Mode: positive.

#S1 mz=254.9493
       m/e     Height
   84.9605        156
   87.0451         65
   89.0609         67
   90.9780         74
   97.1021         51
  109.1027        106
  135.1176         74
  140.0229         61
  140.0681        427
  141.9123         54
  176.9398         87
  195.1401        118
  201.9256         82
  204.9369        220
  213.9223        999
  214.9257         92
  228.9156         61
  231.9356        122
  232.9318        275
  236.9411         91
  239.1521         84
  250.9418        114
Reads as inorganic or metal-containing ion. Retention 0.9 min.

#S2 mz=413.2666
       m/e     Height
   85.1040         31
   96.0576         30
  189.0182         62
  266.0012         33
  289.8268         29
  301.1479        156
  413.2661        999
Tentatively Dioctyl Phthalate, CCCCCCCCOC(=O)c1ccccc1C(=O)OCCCCCCCC or a related isomer (C24H38O4, [M+Na]+). Retention 2.3 min.

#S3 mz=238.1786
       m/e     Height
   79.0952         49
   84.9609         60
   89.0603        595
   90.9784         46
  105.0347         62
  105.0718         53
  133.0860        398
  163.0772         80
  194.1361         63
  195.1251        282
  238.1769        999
Best ion formula, uncertain: C12H25NNaO2+. This ion alone may not settle the call. Retention 3.5 min.

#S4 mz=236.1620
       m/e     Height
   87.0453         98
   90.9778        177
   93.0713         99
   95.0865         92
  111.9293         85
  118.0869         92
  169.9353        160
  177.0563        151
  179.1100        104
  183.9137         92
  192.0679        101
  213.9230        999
Reads as inorganic or metal-containing ion. Retention 3.8 min.

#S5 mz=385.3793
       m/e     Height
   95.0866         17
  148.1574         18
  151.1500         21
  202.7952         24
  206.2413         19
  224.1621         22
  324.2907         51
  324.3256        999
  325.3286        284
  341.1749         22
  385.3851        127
Best ion formula, uncertain: C23H49N2O2+. A better scan would help confirm this. Retention 4.9 min.
Chance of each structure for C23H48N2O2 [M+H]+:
  0.31 N,N-dimethyl-3-(octadecanoylamino)propan-1-amine oxide, CCCCCCCCCCCCCCCCCC(=O)NCCC[N+](C)(C)[O-]
  0.69 other

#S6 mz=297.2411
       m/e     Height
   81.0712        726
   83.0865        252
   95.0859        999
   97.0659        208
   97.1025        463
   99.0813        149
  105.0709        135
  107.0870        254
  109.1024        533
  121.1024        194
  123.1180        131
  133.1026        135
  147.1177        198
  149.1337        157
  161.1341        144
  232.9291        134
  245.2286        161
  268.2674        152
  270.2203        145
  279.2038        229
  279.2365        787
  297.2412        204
Best ion formula, uncertain: C18H33O3+. A better scan would help confirm this. Retention 5.0 min.

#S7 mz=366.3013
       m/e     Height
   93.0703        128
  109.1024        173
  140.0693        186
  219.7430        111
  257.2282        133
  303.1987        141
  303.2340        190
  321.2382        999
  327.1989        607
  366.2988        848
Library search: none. No confident formula. By mass alone: 109.1024 C8H13+, 93.0703 C7H9+. Retention 5.1 min.

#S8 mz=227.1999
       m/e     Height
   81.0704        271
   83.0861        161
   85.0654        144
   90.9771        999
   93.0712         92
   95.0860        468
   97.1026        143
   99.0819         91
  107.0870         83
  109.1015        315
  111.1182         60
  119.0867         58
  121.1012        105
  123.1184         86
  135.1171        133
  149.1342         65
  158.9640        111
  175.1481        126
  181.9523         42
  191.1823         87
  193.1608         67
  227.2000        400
Ion C14H27O2+, likely [M+H]+ of C14H26O2; structure open. Retention 5.2 min.

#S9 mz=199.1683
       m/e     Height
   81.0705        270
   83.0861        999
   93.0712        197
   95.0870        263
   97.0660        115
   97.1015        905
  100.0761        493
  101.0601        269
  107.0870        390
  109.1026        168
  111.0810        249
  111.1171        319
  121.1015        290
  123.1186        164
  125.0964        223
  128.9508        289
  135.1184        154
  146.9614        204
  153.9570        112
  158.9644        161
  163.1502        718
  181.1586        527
Assigned ions: 181.1586 C12H21O+, 97.1015 C7H13+, 83.0861 C6H11+. Ion C12H23O2+, likely [M+H]+ of C12H22O2; structure open. Retention 5.2 min.

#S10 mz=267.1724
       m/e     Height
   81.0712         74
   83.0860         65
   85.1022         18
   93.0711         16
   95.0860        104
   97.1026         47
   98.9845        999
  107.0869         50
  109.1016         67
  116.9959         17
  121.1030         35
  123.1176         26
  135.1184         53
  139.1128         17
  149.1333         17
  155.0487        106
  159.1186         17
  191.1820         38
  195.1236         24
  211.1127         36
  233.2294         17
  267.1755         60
Assigned ions: 109.1016 C8H13+, 107.0869 C8H11+, 98.9845 H4O4P+, 95.0860 C7H11+, 83.0860 C6H11+, 81.0712 C6H9+. Ion C12H28O4P+, likely [M+H]+ of C12H27O4P; structure open. Likely class: Organic phosphoric acids and derivatives. Retention 5.3 min.
Chance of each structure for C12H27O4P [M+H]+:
  0.30 Tributyl phosphate, CCCCOP(=O)(OCCCC)OCCCC
  0.05 Triisobutyl phosphate, CC(C)COP(=O)(OCC(C)C)OCC(C)C
  0.65 other

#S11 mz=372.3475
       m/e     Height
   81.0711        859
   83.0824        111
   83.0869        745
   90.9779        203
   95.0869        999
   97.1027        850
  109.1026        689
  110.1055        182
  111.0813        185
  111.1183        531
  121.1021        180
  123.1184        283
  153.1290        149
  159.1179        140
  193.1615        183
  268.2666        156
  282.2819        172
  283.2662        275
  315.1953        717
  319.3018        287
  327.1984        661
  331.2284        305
Main product ions: 319.3018 C22H39O+, 111.1183 C8H15+, 109.1026 C8H13+, 95.0869 C7H11+, 83.0869 C6H11+, 81.0711 C6H9+. Best ion formula, uncertain: C22H46NO3+. Retention 5.3 min.

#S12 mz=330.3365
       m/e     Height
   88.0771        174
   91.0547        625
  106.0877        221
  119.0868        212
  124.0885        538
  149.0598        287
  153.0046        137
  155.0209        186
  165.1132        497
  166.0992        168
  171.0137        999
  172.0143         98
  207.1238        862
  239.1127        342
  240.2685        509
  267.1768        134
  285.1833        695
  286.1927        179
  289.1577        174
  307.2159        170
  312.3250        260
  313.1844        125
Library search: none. No confident formula. By mass alone: 119.0868 C9H11+, 106.0877 C4H12NO2+, 91.0547 C7H7+. Often a marker: 91.0547 (benzyl or tropylium); isomers are possible. Retention 5.3 min.

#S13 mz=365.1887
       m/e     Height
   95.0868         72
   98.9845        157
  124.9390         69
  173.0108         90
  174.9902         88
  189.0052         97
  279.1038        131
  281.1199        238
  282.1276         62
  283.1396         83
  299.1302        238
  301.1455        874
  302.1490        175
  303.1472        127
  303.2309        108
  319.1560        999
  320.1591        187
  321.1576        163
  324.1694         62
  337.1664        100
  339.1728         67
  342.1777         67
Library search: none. No confident formula. By mass alone: 95.0868 C7H11+. Retention 5.7 min.

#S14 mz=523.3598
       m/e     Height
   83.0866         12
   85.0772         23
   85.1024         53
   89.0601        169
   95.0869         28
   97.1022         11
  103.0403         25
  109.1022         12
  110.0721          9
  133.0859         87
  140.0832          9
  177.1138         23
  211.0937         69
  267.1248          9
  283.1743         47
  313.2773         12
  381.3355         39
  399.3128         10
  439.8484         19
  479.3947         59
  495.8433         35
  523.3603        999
Best ion formula, uncertain: C28H52NaO7+. Retention 5.9 min.

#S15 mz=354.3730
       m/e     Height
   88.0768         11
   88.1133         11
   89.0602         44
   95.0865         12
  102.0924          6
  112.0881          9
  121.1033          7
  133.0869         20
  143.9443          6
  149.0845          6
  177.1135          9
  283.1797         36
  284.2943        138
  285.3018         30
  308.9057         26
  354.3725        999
Main product ions: 284.2943 C18H38NO+, 95.0865 C7H11+, 88.1133 C5H14N+, 88.0768 C4H10NO+. [M+H]+ of C23H47NO; probably amylamine-C18:0, CCCCCCCCCCCCCCCCCC(=O)NCCCCC or a near isomer. Retention 6.4 min.
Chance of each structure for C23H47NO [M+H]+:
  0.07 N-(3-methylbutyl)octadecanamide, CCCCCCCCCCCCCCCCCC(=O)NCCC(C)C
  0.05 amylamine-C18:0, CCCCCCCCCCCCCCCCCC(=O)NCCCCC
  0.04 CCCCCCCCCCCCCCCCCC(=O)NCC(C)CC (in silico)
  0.84 other

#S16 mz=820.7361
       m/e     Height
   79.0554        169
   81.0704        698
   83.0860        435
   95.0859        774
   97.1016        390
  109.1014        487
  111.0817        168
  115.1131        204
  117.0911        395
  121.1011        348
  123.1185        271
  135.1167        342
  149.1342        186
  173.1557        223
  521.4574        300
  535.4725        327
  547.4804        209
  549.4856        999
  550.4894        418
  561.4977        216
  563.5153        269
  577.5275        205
The ion is C51H98NO6+. Retention 6.6 min.

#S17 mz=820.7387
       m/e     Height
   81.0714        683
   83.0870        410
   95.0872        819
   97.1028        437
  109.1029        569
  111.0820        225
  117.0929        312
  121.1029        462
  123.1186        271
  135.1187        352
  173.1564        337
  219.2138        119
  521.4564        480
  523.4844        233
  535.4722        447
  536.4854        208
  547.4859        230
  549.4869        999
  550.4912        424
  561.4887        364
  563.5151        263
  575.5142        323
The ion is C51H98NO6+. A better scan would help confirm this. Much of the strong signal is not assigned to this ion. Retention 7.1 min.

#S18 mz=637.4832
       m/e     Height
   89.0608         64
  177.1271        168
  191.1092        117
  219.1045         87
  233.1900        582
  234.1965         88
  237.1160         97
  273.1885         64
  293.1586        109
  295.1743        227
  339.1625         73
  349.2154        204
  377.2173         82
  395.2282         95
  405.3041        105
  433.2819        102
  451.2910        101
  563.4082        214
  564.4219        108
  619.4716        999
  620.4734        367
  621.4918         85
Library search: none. No confident formula. By mass alone: 89.0608 C4H9O2+. Retention 7.2 min.

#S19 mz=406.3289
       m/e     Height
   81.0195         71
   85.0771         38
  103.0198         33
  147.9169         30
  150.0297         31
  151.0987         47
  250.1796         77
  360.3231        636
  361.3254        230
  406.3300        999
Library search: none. No confident formula. Precursor loses CH2O2 to 360.3231. By mass alone: 85.0771 C4H9N2+. Retention 7.5 min.

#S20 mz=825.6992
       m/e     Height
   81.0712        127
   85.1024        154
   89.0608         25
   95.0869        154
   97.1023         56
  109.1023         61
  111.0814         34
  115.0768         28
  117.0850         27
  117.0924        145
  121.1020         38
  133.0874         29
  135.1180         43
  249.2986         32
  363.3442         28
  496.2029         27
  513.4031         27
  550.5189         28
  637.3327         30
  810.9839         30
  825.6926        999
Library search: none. No confident formula. By mass alone: 135.1180 C10H15+, 121.1020 C9H13+, 117.0924 C6H13O2+, 109.1023 C8H13+, 97.1023 C7H13+, 95.0869 C7H11+, 85.1024 C6H13+, 81.0712 C6H9+. Retention 7.5 min.

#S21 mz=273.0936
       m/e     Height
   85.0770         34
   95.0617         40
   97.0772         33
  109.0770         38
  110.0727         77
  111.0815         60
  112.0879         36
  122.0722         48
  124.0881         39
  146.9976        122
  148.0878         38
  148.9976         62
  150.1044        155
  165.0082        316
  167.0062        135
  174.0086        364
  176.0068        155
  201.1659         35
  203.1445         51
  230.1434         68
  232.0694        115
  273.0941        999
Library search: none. No confident formula. By mass alone: 111.0815 C7H11O+, 95.0617 C5H7N2+. Retention 7.5 min.

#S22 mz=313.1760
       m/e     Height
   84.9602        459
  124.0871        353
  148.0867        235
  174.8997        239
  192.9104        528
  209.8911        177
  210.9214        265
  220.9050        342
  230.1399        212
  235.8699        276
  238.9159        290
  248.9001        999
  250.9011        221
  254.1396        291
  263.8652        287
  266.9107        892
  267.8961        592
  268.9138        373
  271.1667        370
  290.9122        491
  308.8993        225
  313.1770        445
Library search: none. No confident formula. Precursor loses C2H2O to 271.1667. By mass alone: 148.0867 C8H10N3+, 124.0871 C6H10N3+. Retention 7.8 min.

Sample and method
Source given for the study: environmental samples
Instrument: Q Exactive
This injection: extract: 50% ethanol swab; setting: roommates apartment; material: surface swab
Project: MS Human Habitat Group 4
Keywords: Room, floor, furniture, environment
